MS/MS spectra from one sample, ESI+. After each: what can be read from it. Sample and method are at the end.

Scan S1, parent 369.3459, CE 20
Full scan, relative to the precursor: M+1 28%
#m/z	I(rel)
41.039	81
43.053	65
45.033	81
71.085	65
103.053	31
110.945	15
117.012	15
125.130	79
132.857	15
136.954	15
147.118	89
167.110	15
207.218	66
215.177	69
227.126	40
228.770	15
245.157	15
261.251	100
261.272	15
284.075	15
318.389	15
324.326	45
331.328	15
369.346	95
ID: Precursor loses CH3NO to 324.326. Formula candidates: C22H45N2O2+ 0.59. If right, neutral C22H44N2O2, [M+H]+. Under C22H45N2O2+: peaks explained: 331.328 C19H43N2O2+, 324.326 C21H42NO+, 261.251 C14H33N2O2+, 215.177 C11H23N2O2+, 147.118 C11H15+, 125.130 C9H17+, 103.053 C8H7+, 71.085 C5H11+, 45.033 C2H5O+, 43.053 C3H7+, 41.039 C3H5+. RT 19.5 min.

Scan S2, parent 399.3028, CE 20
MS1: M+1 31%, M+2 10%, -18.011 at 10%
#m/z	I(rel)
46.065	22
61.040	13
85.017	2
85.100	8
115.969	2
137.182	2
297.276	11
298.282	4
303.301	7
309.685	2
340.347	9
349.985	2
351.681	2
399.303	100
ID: Fragments with one fitting formula: 85.100 C6H13+, 46.065 C2H8N+. RT 19.5 min.

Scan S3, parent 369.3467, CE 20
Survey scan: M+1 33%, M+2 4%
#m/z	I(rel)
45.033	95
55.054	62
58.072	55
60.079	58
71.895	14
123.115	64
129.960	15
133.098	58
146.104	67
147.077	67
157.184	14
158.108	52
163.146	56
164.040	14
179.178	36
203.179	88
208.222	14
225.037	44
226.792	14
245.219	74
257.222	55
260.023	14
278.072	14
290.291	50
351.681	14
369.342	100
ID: Fragments with one fitting formula: 60.079 C3H10N+, 55.054 C4H7+, 45.033 C2H5O+. Formula candidates: C22H45N2O2+ 0.27. RT 19.5 min.

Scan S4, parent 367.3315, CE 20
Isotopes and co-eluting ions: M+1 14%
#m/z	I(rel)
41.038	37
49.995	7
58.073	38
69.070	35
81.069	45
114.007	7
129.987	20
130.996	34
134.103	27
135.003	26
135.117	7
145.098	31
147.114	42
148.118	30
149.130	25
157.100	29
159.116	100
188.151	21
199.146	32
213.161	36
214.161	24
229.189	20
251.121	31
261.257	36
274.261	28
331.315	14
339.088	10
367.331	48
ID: Fragments with one fitting formula: 135.117 C10H15+, 69.070 C5H9+, 41.038 C3H5+. RT 19.5 min.

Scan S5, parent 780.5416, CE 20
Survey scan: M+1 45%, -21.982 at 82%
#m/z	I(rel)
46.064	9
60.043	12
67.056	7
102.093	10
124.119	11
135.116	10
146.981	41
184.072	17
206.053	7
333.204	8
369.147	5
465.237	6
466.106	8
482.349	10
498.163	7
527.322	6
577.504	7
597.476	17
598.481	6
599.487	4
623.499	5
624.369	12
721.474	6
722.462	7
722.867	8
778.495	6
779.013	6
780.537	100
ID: Precursor loses C3H9N to 721.474. Fragments with one fitting formula: 102.093 C5H12NO+, 60.043 C2H6NO+, 46.064 C2H8N+. RT 19.5 min.

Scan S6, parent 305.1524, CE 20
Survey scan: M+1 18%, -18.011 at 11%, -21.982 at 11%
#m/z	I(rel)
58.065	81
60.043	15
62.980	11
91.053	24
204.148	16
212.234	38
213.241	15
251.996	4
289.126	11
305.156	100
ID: Fragments with one fitting formula: 60.043 C2H6NO+, 58.065 C3H8N+. RT 19.5 min.

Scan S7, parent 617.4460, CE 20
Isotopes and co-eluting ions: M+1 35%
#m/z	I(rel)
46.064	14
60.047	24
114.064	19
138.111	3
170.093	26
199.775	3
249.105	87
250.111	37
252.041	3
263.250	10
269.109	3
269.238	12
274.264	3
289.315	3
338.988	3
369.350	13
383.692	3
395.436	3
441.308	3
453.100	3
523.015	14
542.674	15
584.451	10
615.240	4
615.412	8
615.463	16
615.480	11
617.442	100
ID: Fragments with one fitting formula: 114.064 C4H8N3O+, 46.064 C2H8N+. RT 19.5 min.

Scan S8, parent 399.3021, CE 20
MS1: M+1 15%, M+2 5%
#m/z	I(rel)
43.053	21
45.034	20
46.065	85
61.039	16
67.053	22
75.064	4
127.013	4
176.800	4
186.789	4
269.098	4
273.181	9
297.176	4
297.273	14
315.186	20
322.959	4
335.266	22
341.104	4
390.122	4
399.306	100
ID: Fragments with one fitting formula: 46.065 C2H8N+, 45.034 C2H5O+, 43.053 C3H7+. RT 19.5 min.

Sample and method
Species: Homo sapiens
Acquired on: Bruker TIMS tof MS
Preparation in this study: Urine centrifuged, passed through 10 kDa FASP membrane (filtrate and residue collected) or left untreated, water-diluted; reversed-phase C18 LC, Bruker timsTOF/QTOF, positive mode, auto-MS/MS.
Material: urine
Extract: FASP filtrate
Sample metadata: factor: Metabolite peak Area; sample source: Urine; chromatography: Reversed phase; Bruker Intensity Solo 1.8 C18-2 (2.1 × 100 mm 1.8 μm 90 Å)
Dataset: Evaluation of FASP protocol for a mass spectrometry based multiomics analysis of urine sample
